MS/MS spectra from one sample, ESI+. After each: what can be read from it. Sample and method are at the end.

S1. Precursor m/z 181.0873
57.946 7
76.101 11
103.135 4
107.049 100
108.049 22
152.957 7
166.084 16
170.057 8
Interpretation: Ion formula probably C10H13O3+. Retention 6.2 min.
Peak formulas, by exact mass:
- 107.049 = C7H7O+ loss of C3H6O2

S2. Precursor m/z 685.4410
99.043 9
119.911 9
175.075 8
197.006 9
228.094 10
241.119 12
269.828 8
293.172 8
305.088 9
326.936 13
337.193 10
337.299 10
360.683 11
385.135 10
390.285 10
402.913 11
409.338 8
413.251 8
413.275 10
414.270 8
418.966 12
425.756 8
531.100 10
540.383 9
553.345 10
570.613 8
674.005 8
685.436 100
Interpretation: Ion formula probably C42H63NaO4P+. This ion alone may not settle the call. Retention 6.3 min.

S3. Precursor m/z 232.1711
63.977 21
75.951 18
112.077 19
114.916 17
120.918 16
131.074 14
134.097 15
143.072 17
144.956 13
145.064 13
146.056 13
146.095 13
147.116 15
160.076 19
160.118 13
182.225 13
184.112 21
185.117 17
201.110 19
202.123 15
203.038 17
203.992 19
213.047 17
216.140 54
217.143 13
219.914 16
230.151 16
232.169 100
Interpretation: Ion formula probably C15H22NO+. This scan alone may not settle the call. Retention 6.3 min.

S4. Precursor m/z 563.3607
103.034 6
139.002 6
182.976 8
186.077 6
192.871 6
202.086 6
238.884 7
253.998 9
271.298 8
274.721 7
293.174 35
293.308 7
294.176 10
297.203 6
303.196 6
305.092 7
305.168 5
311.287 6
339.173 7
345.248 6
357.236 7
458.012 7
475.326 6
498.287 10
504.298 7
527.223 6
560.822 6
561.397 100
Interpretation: Ion formula probably C30H52NaO8+. This scan alone may not settle the call. Retention 6.4 min.

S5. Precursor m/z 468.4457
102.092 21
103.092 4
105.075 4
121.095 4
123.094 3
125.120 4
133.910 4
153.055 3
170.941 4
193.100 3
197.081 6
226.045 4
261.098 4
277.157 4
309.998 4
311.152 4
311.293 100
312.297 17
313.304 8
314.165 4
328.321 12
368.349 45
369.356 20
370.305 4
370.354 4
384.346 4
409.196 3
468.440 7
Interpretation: Likely CCCCCCCCCCCCCCCCCC(=O)OCCN1C(C)(C)CC(O)CC1(C)C or a close isomer (C29H57NO3, [M+H]+). This scan alone may not settle the call. Retention 6.4 min.
Chance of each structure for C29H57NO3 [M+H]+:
- CCCCCCCCCCCCCCCCCC(=O)OCCN1C(C)(C)CC(O)CC1(C)C 70%
- other 30%
Peak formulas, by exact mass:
- 468.440 = precursor
- 368.349 = C23H46NO2+ loss of C6H12O
- 328.321 = C20H42NO2+ loss of C9H16O
- 311.293 = C20H39O2+ loss of C9H19NO
- 102.092 = C5H12NO+

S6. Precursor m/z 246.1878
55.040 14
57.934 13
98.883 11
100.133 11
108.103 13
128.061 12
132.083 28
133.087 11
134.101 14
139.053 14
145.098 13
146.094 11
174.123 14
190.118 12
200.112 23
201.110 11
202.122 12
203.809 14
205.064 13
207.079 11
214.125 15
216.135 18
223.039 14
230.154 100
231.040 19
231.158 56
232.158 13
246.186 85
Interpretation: Ion formula probably C16H24NO+. This scan alone may not settle the call. Some main peaks are unassigned, so the spectrum may be mixed. Retention 6.5 min.

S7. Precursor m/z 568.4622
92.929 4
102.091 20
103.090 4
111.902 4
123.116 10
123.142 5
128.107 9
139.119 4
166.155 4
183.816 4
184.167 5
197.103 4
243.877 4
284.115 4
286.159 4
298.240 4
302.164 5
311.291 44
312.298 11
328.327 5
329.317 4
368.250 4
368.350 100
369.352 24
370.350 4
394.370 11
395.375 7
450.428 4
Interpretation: Ion C33H62NO6+, likely [M+H]+ of C33H61NO6; structure open. Retention 6.5 min.
Chance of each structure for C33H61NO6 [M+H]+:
- CCCCCCCCCCCCCCCCCC(=O)OCCN1C(C)(C)CC(OC(=O)CCC(=O)O)CC1(C)C (in silico) 22%
- other 78%
Peak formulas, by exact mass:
- 450.428 = C29H56NO2+ loss of C4H6O4
- 394.370 = C25H48NO2+ loss of C8H14O4
- 368.350 = C23H46NO2+
- 329.317 = C24H41+
- 311.291 = C20H39O2+
- 184.167 = C11H22NO+
- 128.107 = C7H14NO+
- 123.116 = C9H15+
- 102.091 = C5H12NO+

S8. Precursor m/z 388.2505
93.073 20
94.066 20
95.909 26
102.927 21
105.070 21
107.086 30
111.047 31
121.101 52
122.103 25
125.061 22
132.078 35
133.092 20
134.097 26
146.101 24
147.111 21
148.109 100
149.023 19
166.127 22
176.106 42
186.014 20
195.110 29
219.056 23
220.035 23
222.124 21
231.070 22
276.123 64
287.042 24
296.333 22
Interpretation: Ion formula probably C21H35NNaO4+. This ion alone may not settle the call. Retention 6.7 min.

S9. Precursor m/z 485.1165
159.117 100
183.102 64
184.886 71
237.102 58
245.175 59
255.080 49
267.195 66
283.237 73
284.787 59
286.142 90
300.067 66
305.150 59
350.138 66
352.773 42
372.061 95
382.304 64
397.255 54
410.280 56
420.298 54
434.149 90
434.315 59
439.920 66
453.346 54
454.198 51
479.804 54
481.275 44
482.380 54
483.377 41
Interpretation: Ion formula probably C23H21F3N2NaO3S+. This ion alone may not settle the call. Some main peaks are unassigned, so the spectrum may be mixed. Retention 6.7 min.

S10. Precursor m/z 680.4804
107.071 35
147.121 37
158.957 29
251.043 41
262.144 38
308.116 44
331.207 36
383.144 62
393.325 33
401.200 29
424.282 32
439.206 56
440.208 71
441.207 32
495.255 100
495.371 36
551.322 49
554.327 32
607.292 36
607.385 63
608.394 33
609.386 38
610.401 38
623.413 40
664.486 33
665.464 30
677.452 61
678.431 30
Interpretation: Ion formula probably C42H67NO4P+. This scan alone may not settle the call. Retention 6.7 min.

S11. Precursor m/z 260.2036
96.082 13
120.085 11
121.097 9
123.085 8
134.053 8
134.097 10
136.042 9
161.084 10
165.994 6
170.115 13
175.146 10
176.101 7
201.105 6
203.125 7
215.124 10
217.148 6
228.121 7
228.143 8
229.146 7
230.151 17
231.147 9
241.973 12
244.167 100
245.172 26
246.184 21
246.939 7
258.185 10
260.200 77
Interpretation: Ion formula probably C17H26NO+. This scan alone may not settle the call. Retention 6.8 min.
Peak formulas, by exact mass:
- 260.200 = precursor
- 246.184 = C16H24NO+ loss of CH2
- 244.167 = C16H22NO+ loss of CH4
- 230.151 = C15H20NO+ loss of C2H6
- 175.146 = C13H19+ loss of C4H7NO
- 134.097 = C9H12N+ loss of C8H14O

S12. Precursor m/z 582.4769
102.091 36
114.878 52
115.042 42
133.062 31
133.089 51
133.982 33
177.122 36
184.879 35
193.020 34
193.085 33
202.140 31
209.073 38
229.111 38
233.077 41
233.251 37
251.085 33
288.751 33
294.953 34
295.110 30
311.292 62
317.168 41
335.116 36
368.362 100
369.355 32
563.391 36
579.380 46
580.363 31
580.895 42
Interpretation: Ion formula probably C34H64NO6+. This scan alone may not settle the call. Some main peaks are unassigned, so the spectrum may be mixed. Retention 6.9 min.

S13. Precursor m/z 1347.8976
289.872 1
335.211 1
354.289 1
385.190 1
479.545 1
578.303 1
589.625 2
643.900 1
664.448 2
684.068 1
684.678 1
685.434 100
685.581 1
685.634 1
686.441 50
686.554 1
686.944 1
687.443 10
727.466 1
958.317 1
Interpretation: The ion is C84H126NaO8P2+. This ion alone may not settle the call. Some main peaks are unassigned, so the spectrum may be mixed. Retention 6.9 min.

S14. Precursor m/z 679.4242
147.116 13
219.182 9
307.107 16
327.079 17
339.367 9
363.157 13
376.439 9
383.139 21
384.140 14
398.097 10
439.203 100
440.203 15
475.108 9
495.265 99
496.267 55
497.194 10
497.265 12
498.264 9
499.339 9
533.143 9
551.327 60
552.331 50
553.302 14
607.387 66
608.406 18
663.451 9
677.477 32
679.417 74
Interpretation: Ion formula probably C39H60NaO8+. This ion alone may not settle the call. Retention 7.0 min.
Peak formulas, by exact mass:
- 679.417 = precursor
- 551.327 = C32H48NaO6+ loss of C7H12O2
- 495.265 = C28H40NaO6+ loss of C11H20O2
- 439.203 = C24H32NaO6+
- 147.116 = C11H15+

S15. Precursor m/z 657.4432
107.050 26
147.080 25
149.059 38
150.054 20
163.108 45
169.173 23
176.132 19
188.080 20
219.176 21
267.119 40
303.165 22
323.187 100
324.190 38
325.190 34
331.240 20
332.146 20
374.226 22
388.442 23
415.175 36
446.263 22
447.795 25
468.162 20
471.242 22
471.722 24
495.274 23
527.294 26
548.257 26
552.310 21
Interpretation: Ion C39H61O8+, likely [M+H]+ of C39H60O8; structure open. This scan alone may not settle the call. Retention 7.0 min.
Chance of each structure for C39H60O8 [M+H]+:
- CC(C)(C)c1cc(CCC(=O)OCC(CO)(CO)COC(=O)CCc2cc(C(C)(C)C)c(O)c(C(C)(C)C)c2)cc(C(C)(C)C)c1O 45%
- CC(C)(C)c1cc(CCC(=O)OCC(C)(COC(=O)CCc2cc(C(C)(C)C)c(O)c(C(C)(C)C)c2)C(O)O)cc(C(C)(C)C)c1O 5%
- other 50%
Peak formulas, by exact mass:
- 527.294 = C31H43O7+ loss of C8H18O
- 471.242 = C27H35O7+ loss of C12H26O
- 415.175 = C23H27O7+
- 331.240 = C25H31+
- 325.190 = C25H25+
- 323.187 = C18H27O5+
- 219.176 = C15H23O+
- 149.059 = C9H9O2+
- 147.080 = C10H11O+
- 107.050 = C7H7O+

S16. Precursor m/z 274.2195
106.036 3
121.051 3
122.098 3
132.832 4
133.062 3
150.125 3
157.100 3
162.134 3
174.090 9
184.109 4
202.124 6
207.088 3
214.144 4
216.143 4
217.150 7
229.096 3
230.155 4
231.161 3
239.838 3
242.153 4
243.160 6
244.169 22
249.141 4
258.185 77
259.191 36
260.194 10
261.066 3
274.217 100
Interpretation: Ion C18H28NO+, likely [M+H]+ of C18H27NO; structure open. This scan alone may not settle the call. Retention 7.0 min.
Chance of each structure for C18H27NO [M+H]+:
- 5,7-ditert-butyl-2-propan-2-yl-1,3-benzoxazole, CC(C)c1nc2cc(C(C)(C)C)cc(C(C)(C)C)c2o1 22%
- CC(C)(C)c1cc(C2=NCCC2)cc(C(C)(C)C)c1O (in silico) 10%
- 4,7-ditert-butyl-5-propan-2-ylfuro[2,3-c]pyridine, CC(C)c1nc(C(C)(C)C)c2occc2c1C(C)(C)C 3%
- other 65%
Peak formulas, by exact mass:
- 274.217 = precursor
- 258.185 = C17H24NO+ loss of CH4
- 244.169 = C16H22NO+ loss of C2H6
- 230.155 = C15H20NO+ loss of C3H8
- 202.124 = C13H16NO+ loss of C5H12
- 174.090 = C11H12NO+ loss of C7H16

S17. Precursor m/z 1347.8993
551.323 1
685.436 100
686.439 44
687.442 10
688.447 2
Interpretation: The ion is C84H126NaO8P2+. This ion alone may not settle the call. Some main peaks are unassigned, so the spectrum may be mixed. Retention 7.2 min.

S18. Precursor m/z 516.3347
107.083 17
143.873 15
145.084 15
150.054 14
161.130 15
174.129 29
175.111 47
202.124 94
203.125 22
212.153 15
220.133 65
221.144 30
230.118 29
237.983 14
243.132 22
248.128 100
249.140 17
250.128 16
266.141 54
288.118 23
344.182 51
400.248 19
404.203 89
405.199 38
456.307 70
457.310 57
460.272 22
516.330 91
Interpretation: Ion C28H47NNaO6+, likely [M+Na]+ of C28H47NO6; structure open. This scan alone may not settle the call. Retention 7.3 min.
Peak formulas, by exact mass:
- 516.330 = precursor
- 456.307 = C26H43NNaO4+ loss of C2H4O2
- 404.203 = C20H31NNaO6+ loss of C8H16
- 400.248 = C22H35NNaO4+ loss of C6H12O2
- 344.182 = C18H27NNaO4+ loss of C10H20O2
- 288.118 = C14H19NNaO4+
- 250.128 = C10H20NO6+
- 248.128 = C14H18NO3+
- 243.132 = C14H20NaO2+
- 230.118 = C14H16NO2+
- 220.133 = C13H18NO2+
- 202.124 = C13H16NO+
- 150.054 = C8H8NO2+
- 145.084 = C7H13O3+

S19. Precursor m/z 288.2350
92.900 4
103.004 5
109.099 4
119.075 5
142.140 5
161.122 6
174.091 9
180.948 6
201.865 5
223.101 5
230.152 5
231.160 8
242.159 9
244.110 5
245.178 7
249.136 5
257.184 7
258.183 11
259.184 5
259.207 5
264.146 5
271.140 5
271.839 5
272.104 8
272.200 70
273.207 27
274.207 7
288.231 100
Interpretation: Ion formula probably C19H30NO+. This scan alone may not settle the call. Retention 7.3 min.
Peak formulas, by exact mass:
- 288.231 = precursor
- 272.200 = C18H26NO+ loss of CH4
- 259.207 = C18H27O+ loss of CH3N
- 258.183 = C17H24NO+ loss of C2H6
- 230.152 = C15H20NO+ loss of C4H10
- 174.091 = C11H12NO+ loss of C8H18

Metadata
MS platform: maXis
Extract: methanol
Dose: 10 µM
Run type: standard
Study: NIH Pharmacologically Active Library
